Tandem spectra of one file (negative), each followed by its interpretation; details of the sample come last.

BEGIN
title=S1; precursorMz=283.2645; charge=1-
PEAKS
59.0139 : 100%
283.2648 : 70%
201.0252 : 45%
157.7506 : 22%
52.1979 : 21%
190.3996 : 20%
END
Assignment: C18H35O2-; most likely C18H36O2 as [M-H]-. No structure assigned. The spectrum may be mixed. Eluted at 471 s. Collision energy 77.

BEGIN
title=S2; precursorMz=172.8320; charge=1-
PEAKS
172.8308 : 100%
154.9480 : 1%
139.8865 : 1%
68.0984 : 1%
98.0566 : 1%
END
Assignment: Reads as inorganic or metal-containing ion. A better scan would help confirm this. Eluted at 451 s. Collision energy 77.

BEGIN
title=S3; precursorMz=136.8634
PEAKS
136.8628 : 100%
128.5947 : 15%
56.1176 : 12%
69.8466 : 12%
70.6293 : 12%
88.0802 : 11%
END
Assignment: Reads as inorganic or metal-containing ion. A better scan would help confirm this. The spectrum may be mixed. Eluted at 457 s. Collision energy 77.

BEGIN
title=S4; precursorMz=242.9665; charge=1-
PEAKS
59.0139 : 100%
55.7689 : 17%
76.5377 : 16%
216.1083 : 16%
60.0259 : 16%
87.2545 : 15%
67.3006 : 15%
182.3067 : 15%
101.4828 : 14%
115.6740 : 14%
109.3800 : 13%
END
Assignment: Ion formula probably C9H8BrO3-. A better scan would help confirm this. Some main peaks are unassigned, so the spectrum may be mixed. Eluted at 454 s. Collision energy 77.

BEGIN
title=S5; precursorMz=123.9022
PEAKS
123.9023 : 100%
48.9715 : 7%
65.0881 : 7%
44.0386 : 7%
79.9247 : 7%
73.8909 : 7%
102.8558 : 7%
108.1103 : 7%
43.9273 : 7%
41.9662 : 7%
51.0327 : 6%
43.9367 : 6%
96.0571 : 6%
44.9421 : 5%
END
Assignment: Reads as inorganic or metal-containing ion. Eluted at 461 s. Collision energy 77.

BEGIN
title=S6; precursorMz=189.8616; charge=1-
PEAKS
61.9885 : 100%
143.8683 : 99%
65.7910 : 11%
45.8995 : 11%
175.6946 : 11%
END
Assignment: Reads as inorganic or metal-containing ion. Eluted at 449 s. Collision energy 77.

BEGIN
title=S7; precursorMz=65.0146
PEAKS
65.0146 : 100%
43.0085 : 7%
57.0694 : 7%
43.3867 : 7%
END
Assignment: Ion formula probably C3HN2-. This ion alone may not settle the call. Eluted at 459 s. Collision energy 77.

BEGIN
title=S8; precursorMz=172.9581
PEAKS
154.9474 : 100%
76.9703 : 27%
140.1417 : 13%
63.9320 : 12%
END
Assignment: Reads as inorganic or metal-containing ion. A better scan would help confirm this. Eluted at 456 s. Collision energy 77.

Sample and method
MS platform: Thermo Orbitrap Exploris 240
Sample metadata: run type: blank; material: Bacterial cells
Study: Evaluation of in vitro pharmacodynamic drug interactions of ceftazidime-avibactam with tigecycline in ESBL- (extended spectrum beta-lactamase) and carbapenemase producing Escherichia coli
